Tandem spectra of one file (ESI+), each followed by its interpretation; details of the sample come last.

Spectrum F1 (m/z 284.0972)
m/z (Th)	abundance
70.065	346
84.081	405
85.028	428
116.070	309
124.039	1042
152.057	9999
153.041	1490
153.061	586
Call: Likely Guanosine, Nc1nc2c(ncn2C2OC(CO)C(O)C2O)c(=O)[nH]1 or a close isomer (C10H13N5O5, [M+H]+). Likely class: Purine nucleosides. Estimated probability 0.70. Observed at 0.4 min.
Assigned peaks: 84.081 C5H10N+; 85.028 C4H5O2+; 124.039 C6H6NO2+; 152.057 C5H6N5O+; 153.041 C5H5N4O2+

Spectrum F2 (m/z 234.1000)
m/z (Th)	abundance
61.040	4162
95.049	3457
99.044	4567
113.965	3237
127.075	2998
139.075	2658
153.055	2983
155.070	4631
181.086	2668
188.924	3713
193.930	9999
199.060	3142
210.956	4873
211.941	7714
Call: Unassigned. Observed at 0.4 min.

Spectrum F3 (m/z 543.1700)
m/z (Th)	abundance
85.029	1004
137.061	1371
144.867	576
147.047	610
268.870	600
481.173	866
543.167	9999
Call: Ion formula C22H32NaO14+; adduct and structure open. Another ion of the same compound would help confirm this. Observed at 0.7 min.

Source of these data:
Source: Homo sapiens
MS platform: Q Exactive
Preparation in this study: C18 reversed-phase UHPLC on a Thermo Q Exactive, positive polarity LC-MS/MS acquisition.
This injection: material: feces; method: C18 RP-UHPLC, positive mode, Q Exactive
Dataset: ONR HumanStudy
